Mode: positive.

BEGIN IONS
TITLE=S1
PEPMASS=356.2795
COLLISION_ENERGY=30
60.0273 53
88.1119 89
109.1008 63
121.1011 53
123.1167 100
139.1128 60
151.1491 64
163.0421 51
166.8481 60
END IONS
Tentative composition C20H38NO4+. Estimated probability 0.65. The spectrum may be mixed. It comes off at 1.6 min.
Ranked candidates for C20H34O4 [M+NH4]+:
  Nuapapuin a methyl ester, COC(=O)C(C)C1CCC(C)(CCC2=C(C)CCCC2(C)C)OO1 11%
  CC(C)=CCC(O)C(C)=CCC(O)C(=CCCC(C)=CCO)CO 5%
  CC(=CCCC(C)=CC(O)CC(=CCCC(C)=CCO)CO)CO 3%
  not listed 81%

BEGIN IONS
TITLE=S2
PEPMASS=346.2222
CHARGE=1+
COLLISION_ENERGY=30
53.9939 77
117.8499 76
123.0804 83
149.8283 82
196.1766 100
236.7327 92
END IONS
Tentative composition C17H32NO6+. A better scan would help confirm this. Much of the strong signal is not assigned to this ion. It comes off at 1.6 min.

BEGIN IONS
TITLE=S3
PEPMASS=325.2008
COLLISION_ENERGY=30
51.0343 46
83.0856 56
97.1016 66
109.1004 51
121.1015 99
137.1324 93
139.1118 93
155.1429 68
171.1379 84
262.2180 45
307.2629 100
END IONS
C18H29O5+; most likely C18H28O5 as [M+H]+. No structure assigned. A better scan would help confirm this. Estimated probability 0.73. The spectrum may be mixed. It comes off at 1.6 min.
Ranked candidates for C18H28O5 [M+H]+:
  Hymeglusin, CC(=CC(=O)O)C=C(C)CC(C)CCCCC1OC(=O)C1CO 21%
  CC(C)=CCCC(C)=CCCC(C)=CCOC(C(=O)O)C(=O)O 5%
  CC1CCC(O)(C(C)C)C2C=C(COC(=O)CC(=O)O)CCC12 3%
  not listed 71%

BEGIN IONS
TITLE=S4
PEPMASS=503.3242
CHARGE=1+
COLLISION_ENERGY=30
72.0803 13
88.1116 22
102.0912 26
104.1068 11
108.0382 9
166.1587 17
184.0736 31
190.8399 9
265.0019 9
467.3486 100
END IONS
Small ions: 166.1587 C11H20N+, 104.1068 C5H14NO+, 102.0912 C5H12NO+, 88.1116 C5H14N+, 72.0803 C4H10N+. It comes off at 1.6 min.

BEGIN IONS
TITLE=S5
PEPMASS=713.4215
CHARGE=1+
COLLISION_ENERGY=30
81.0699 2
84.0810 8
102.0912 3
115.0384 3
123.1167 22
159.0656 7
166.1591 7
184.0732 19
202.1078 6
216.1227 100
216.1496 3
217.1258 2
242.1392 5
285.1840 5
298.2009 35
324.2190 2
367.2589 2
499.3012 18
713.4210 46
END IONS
Main product ions: 499.3012 C25H43N2O8+, 298.2009 C16H28NO4+, 216.1227 C10H18NO4+, 166.1591 C11H20N+, 123.1167 C9H15+, 84.0810 C5H10N+. Tentative composition C36H61N2O12+. Estimated probability 0.67. It comes off at 1.6 min.

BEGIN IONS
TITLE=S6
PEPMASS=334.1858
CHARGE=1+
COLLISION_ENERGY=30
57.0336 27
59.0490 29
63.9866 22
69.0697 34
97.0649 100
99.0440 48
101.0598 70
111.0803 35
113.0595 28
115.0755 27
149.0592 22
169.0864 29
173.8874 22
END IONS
Ion formula C15H28NO7+; adduct and structure open. A better scan would help confirm this. Estimated probability 0.95. It comes off at 1.5 min.

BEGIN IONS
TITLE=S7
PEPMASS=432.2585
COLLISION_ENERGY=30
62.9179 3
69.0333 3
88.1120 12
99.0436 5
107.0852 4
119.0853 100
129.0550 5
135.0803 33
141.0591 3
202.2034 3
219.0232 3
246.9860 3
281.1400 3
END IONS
Formula candidates: C21H38NO8+ (score 0.71, explains 71%). Small ions: 135.0803 C9H11O+, 119.0853 C9H11+, 88.1120 C5H14N+. The spectrum may be mixed. It comes off at 1.6 min.

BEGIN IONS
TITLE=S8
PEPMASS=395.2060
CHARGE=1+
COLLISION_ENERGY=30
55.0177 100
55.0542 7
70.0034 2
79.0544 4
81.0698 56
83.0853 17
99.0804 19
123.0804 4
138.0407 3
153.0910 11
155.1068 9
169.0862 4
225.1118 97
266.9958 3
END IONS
Fragment formulas: 225.1118 C12H17O4+, 81.0698 C6H9+, 55.0177 C3H3O+. Tentative composition C21H31O7+. Estimated probability 0.85. It comes off at 1.5 min.

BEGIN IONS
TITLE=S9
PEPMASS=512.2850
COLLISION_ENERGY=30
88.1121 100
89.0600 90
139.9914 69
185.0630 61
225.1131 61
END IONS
Tentative composition C26H42NO9+. A better scan would help confirm this. It comes off at 1.5 min.

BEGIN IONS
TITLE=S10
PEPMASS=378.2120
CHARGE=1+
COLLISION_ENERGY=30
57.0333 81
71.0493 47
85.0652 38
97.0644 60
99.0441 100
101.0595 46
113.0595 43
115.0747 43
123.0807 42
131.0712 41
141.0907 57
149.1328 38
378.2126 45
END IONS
C17H32NO8+; most likely C17H28O8 as [M+NH4]+. No structure assigned. Estimated probability 0.89. It comes off at 1.6 min.
Ranked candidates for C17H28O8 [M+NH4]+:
  C(OCC(COCC1CO1)(COCC1CO1)COCC1CO1)C1CO1 28%
  CCC(=O)OCC(COC(=O)CC)(COC(=O)CC)COC(=O)CC 5%
  not listed 67%

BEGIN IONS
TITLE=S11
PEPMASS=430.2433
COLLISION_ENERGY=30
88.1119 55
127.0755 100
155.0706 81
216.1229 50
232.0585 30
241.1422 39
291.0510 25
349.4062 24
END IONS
Tentative composition C21H36NO8+. Likely class: Carboxylic acids and derivatives. Estimated probability 0.84. The spectrum may be mixed. It comes off at 1.5 min.

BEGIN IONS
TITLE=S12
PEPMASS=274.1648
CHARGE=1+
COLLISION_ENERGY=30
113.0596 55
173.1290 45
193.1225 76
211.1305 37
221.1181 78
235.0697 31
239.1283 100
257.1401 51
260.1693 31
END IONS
Ion formula C13H24NO5+; adduct and structure open. A better scan would help confirm this. It comes off at 1.6 min.

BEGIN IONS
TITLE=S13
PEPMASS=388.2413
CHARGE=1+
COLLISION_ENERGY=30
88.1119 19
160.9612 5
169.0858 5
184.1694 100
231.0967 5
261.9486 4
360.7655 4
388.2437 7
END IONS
Small ions: 169.0858 C9H13O3+, 88.1119 C5H14N+. The spectrum may be mixed. It comes off at 1.5 min.

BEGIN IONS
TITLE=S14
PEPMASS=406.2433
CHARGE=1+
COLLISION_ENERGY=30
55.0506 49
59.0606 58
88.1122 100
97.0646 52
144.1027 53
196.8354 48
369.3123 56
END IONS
Tentative composition C19H36NO8+. A better scan would help confirm this. Much of the strong signal is not assigned to this ion. It comes off at 1.6 min.

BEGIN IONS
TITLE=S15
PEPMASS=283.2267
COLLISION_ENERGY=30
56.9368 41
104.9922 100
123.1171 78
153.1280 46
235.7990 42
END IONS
Tentative composition C17H31O3+. A better scan would help confirm this. Much of the strong signal is not assigned to this ion. The spectrum may be mixed. It comes off at 1.5 min.

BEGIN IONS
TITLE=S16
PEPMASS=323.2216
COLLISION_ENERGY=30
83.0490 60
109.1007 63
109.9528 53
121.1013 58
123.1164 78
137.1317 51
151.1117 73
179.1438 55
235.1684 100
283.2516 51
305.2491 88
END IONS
Ion formula C19H31O4+; adduct and structure open. A better scan would help confirm this. Estimated probability 0.97. The spectrum may be mixed. It comes off at 1.6 min.

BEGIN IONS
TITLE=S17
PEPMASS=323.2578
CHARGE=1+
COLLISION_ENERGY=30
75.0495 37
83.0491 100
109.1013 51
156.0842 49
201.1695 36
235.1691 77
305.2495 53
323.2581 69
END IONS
Tentative composition C20H35O3+. Estimated probability 0.87. The spectrum may be mixed. It comes off at 1.6 min.
Ranked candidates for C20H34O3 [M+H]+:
  CC1CCC(C(C)C)C2(CCCC(CC3CC(O)C=CO3)O2)C1 10%
  not listed 90%

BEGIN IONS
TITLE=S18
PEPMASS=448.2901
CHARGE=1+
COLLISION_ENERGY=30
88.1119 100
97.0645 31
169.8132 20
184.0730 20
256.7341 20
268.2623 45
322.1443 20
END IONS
Formula candidates: C22H42NO8+ (score 0.62, explains 67%). Small ions: 97.0645 C6H9O+, 88.1119 C5H14N+. It comes off at 1.5 min.

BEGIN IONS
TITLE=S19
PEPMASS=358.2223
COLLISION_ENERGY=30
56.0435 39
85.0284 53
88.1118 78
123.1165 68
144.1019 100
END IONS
Tentative composition C18H32NO6+. Estimated probability 0.88. The spectrum may be mixed. It comes off at 1.6 min.

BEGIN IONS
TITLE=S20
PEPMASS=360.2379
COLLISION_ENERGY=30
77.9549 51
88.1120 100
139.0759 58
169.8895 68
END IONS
Ion formula C18H34NO6+; adduct and structure open. A better scan would help confirm this. Estimated probability 0.93. The spectrum may be mixed. It comes off at 1.5 min.

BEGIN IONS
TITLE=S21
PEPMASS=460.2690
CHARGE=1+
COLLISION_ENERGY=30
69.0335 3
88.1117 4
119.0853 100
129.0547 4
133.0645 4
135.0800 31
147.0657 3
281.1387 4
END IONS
Tentative composition C26H38NO6+. A better scan would help confirm this. Estimated probability 0.71. It comes off at 1.6 min.

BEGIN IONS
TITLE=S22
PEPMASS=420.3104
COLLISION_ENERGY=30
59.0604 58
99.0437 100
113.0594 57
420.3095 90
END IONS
Ion formula C25H42NO4+; adduct and structure open. A better scan would help confirm this. Estimated probability 0.95. The spectrum may be mixed. It comes off at 1.6 min.

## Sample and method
Organism or sample type: Caenorhabditis elegans
Mass spectrometer: Thermo Orbitrap ID-X Tribrid
Genotype: wild type
Medium: NGM plates with OP50, 51 mM NaCl
Method: positive mode lipidomics, C18
Time: day 1 adult
Material: whole worms (day 1 adults)
Sample: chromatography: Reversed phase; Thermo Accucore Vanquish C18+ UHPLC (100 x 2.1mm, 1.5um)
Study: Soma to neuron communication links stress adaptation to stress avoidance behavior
